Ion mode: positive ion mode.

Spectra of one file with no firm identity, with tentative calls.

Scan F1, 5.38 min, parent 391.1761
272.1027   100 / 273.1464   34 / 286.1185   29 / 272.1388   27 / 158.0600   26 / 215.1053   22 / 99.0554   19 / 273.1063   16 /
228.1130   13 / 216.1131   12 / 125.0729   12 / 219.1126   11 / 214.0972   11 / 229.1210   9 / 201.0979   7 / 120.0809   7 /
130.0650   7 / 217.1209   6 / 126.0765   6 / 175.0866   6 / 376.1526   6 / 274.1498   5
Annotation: Ion formula probably C22H23N4O3+.
Fragment ions: 99.0554 = C4H7N2O+; 120.0809 = C8H10N+; 130.0650 = C9H8N+; 158.0600 = C10H8NO+; 175.0866 = C10H11N2O+; 201.0979 = C7H13N4O3+; 214.0972 = C12H12N3O+; 215.1053 = C12H13N3O+•; 216.1131 = C12H14N3O+; 219.1126 = C12H15N2O2+; 228.1130 = C13H14N3O+; 272.1027 = C14H14N3O3+; 272.1388 = C15H18N3O2+; 273.1464 = C15H19N3O2+•; 286.1185 = C15H16N3O3+
Ranked candidates: Cc1cc(C(C)Nc2ccccc2C(=O)O)c2nc(N3CCOCC3)cc(=O)n2c1 as [M+H-H2O]+: 7%; H-trp-trp-oh, NC(Cc1c[nH]c2ccccc12)C(=O)NC(Cc1c[nH]c2ccccc12)C(=O)O as [M+H]+: 4%; none of these: 89%

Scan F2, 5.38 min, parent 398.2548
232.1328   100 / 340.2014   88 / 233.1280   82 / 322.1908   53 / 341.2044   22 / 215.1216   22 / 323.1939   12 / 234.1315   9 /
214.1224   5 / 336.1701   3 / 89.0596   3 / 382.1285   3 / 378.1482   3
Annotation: Unassigned.

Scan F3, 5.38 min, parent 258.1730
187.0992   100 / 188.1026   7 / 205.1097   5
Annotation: [M+H]+ of C12H24N3OP; best candidate, uncertain: 1-dipyrrolidin-1-ylphosphorylpyrrolidine, O=P(N1CCCC1)(N1CCCC1)N1CCCC1. A better scan would help confirm this.
Fragment ions: 187.0992 = C8H16N2OP+ (C4H9N lost)
Ranked candidates for C12H24N3OP [M+H]+: 1-dipyrrolidin-1-ylphosphorylpyrrolidine, O=P(N1CCCC1)(N1CCCC1)N1CCCC1: 50%; 1-bis(2-ethylaziridin-1-yl)phosphorylpyrrolidine, CCC1CN1P(=O)(N1CCCC1)N1CC1CC: 6%; none of these: 44%

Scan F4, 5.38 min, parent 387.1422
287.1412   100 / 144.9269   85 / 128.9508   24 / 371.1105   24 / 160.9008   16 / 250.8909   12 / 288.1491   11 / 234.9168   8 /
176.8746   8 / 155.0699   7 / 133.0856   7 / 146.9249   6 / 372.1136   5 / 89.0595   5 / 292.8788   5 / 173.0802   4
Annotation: Low-mass fragments fit 155.0699 C8H11O3+, 133.0856 C6H13O3+.

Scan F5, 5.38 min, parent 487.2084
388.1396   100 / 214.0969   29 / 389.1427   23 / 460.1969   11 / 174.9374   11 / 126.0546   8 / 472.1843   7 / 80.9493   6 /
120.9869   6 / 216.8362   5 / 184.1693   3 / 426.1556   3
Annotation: Precursor loses HCN to 460.1969. Low-mass fragments fit 126.0546 C6H8NO2+.

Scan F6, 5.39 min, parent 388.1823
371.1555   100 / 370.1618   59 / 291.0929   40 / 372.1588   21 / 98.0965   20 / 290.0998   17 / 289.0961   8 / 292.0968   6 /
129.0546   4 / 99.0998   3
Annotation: Precursor loses NH3 to 371.1555. Low-mass fragments fit 98.0965 C6H12N+.

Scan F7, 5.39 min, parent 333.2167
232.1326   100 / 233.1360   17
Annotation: Ion formula probably C19H29N2O3+.
Fragment ions: 232.1326 = C14H18NO2+

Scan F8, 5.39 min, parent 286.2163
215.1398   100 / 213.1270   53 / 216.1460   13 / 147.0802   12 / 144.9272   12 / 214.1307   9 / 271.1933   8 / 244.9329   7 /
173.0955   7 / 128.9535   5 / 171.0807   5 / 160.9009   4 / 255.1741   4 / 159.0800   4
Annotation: The ion is C19H28NO+. Much of the strong signal is not assigned to this ion.

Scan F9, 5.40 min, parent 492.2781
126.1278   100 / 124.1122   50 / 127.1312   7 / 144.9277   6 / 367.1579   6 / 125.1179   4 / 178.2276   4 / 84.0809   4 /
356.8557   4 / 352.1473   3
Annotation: Formula candidates: C27H42NO5S+ 0.16. Low-mass fragments fit 126.1278 C8H16N+, 124.1122 C8H14N+.

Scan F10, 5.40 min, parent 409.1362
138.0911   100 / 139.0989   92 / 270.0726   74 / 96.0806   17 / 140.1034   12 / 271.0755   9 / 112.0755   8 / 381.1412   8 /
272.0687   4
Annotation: Ion formula probably C18H25N4O3S2+.
Fragment ions: 96.0806 = C6H10N+; 112.0755 = C6H10NO+; 138.0911 = C8H12NO+; 270.0726 = C11H16N3OS2+; 381.1412 = C17H25N4O2S2+ (CO lost)
Ranked candidates for C18H24N4O3S2 [M+H]+: CC(C)(C)c1cnc(CSc2cnc(NC(=O)C3CCN(C=O)CC3)s2)o1: 13%; none of these: 87%

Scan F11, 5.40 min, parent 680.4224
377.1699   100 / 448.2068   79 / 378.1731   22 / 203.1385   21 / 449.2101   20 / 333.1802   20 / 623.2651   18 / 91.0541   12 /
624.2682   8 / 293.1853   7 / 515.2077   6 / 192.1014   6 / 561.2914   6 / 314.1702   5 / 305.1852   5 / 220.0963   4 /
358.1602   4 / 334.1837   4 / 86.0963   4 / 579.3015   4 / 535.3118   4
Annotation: Low-mass fragments fit 91.0541 C7H7+.

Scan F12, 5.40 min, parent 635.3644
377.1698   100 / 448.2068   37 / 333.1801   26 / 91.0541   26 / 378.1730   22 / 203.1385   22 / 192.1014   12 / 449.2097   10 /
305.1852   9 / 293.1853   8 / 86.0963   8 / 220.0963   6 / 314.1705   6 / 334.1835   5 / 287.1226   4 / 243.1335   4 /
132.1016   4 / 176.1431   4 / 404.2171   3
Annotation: Ion formula probably C32H51N4O9+. This ion alone may not settle the call.
Fragment ions: 86.0963 = C5H12N+; 91.0541 = C7H7+; 192.1014 = C11H14NO2+; 203.1385 = C9H19N2O3+; 220.0963 = C12H14NO3+; 243.1335 = C11H19N2O4+; 287.1226 = C12H19N2O6+; 293.1853 = C16H25N2O3+; 305.1852 = C17H25N2O3+; 314.1705 = C14H24N3O5+; 333.1801 = C18H25N2O4+; 377.1698 = C19H25N2O6+; 448.2068 = C22H30N3O7+

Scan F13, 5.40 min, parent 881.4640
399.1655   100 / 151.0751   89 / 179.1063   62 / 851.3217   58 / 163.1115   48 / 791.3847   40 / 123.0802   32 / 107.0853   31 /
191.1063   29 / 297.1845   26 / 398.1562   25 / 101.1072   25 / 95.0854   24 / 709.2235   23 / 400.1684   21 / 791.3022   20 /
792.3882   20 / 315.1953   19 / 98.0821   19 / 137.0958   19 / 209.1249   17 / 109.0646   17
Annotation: Low-mass fragments fit 163.1115 C11H15O+, 137.0958 C9H13O+, 123.0802 C8H11O+, 109.0646 C7H9O+, 107.0853 C8H11+, 101.1072 C5H13N2+, 95.0854 C7H11+.

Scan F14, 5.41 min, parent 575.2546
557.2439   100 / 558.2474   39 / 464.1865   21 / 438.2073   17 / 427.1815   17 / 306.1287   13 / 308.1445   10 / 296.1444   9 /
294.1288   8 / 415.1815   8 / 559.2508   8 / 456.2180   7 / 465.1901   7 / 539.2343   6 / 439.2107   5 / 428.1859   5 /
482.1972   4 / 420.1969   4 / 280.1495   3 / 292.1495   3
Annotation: Likely formula C33H35FN2O6 ([M+H]+, ion C33H36FN2O6+).
Fragment ions: 294.1288 = C19H17FNO+; 296.1444 = C19H19FNO+; 306.1287 = C20H17FNO+; 308.1445 = C20H19FNO+; 415.1815 = C26H24FN2O2+; 420.1969 = C26H27FNO3+; 427.1815 = C27H24FN2O2+; 438.2073 = C26H29FNO4+; 456.2180 = C26H31FNO5+; 482.1972 = C27H29FNO6+ (C6H7N lost); 539.2343 = C33H32FN2O4+ (2 H2O lost); 557.2439 = C33H34FN2O5+ (H2O lost)
Ranked candidates for C33H35FN2O6 [M+H]+: CC(C)C1(C(=O)Nc2ccccc2)C(=O)N(CCC(O)CC(O)CC(=O)O)C(c2ccc(F)cc2)=C1c1ccccc1: 19%; CC(C)(O)c1c(C(=O)Nc2ccccc2)c(-c2ccccc2)c(-c2ccc(F)cc2)n1CCC(O)CC(O)CC(=O)O (in silico): 4%; CC(C)c1c(C(=O)Nc2ccccc2)c(-c2ccccc2)c(-c2ccc(F)cc2O)n1CCC(O)CC(O)CC(=O)O (in silico): 3%; none of these: 74%

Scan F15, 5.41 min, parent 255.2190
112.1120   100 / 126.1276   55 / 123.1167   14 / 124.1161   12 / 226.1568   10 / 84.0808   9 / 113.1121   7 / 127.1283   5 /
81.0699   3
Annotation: Low-mass fragments fit 126.1276 C8H16N+, 112.1120 C7H14N+, 84.0808 C5H10N+.
